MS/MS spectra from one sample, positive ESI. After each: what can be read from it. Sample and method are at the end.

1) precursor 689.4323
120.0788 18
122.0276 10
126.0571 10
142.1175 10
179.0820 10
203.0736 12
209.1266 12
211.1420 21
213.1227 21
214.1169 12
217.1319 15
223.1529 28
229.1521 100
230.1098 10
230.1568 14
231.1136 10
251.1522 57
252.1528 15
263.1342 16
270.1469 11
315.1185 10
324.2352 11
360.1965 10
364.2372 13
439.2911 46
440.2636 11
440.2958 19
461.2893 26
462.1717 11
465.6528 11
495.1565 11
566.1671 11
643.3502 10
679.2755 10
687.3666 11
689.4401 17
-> Best ion formula, uncertain: C34H57N8O7+. Confidence 0.58. RT 4.1 min.
Possible structures for C34H56N8O7 [M+H]+ (probability): CC(C)CC(N)C(=O)NC(Cc1cnc[nH]1)C(=O)NC(CC(C)C)C(=O)N1CCCC1C(=O)NC(CC(C)C)C(=O)N1CCCC1C(=O)O: 38%; CC(C)CC(NC(=O)C1CCCN1C(=O)C(CC(C)C)NC(=O)C1CCCN1C(=O)C(CC(C)C)NC(=O)C(N)Cc1cnc[nH]1)C(=O)O: 8%; not listed: 54%
Assigned peaks: 179.0820 C9H11N2O2+; 213.1227 C10H17N2O3+; 214.1169 C9H16N3O3+; 217.1319 C13H17N2O+; 251.1522 C17H19N2+; 364.2372 C23H30N3O+; 462.1717 C19H24N7O7+; 689.4401 precursor

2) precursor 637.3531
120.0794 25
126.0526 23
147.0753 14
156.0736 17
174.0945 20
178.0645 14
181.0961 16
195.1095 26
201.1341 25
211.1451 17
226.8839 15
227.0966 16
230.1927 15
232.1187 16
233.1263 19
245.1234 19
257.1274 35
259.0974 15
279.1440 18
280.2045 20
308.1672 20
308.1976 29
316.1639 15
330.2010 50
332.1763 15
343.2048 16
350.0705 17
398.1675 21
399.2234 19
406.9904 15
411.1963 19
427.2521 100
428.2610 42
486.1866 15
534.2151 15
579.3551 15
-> Small ions: 147.0753 C5H11N2O3+. RT 4.1 min.

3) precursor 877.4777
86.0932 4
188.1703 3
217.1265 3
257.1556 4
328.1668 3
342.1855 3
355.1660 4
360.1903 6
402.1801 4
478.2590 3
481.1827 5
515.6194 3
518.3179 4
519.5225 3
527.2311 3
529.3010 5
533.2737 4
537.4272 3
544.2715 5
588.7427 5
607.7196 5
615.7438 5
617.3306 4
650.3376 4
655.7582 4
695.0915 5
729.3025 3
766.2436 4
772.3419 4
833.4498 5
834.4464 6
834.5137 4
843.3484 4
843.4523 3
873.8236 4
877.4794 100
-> Best ion formula, uncertain: C43H66N8NaO10+. This ion alone may not settle the call. Confidence 0.81. RT 4.2 min.
Assigned peaks: 217.1265 C6H18N4NaO3+; 877.4794 precursor

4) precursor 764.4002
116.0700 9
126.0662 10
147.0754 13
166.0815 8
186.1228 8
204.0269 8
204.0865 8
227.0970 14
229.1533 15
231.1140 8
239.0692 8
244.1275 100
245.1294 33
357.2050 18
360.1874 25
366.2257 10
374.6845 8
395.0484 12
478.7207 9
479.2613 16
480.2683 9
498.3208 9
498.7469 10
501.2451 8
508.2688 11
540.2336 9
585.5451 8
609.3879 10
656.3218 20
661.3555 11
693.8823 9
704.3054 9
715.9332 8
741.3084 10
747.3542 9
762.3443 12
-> Small ions: 147.0754 C5H11N2O3+, 116.0700 C5H10NO2+. RT 4.2 min.

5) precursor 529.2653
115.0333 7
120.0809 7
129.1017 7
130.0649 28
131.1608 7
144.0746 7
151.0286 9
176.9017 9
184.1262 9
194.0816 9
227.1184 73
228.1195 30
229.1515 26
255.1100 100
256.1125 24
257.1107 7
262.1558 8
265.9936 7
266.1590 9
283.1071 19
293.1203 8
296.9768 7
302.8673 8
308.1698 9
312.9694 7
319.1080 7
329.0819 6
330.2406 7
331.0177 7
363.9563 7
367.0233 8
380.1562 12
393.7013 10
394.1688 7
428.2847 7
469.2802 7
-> Small ions: 130.0649 C9H8N+, 120.0809 C8H10N+. Commonly read as 130.0649 (indole methylene), though other structures fit. RT 4.7 min.

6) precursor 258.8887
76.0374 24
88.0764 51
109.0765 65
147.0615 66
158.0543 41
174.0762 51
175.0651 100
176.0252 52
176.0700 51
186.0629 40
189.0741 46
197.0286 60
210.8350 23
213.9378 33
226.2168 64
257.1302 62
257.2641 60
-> Not annotated. RT 10.5 min.

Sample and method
Species: Staphylococcus aureus
Mass spectrometer: maXis
Preparation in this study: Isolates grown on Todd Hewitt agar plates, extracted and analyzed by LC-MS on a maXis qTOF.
Medium: Todd Hewitt agar
Material: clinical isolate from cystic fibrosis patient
Project: CF Strains Todd Hewitt Agar
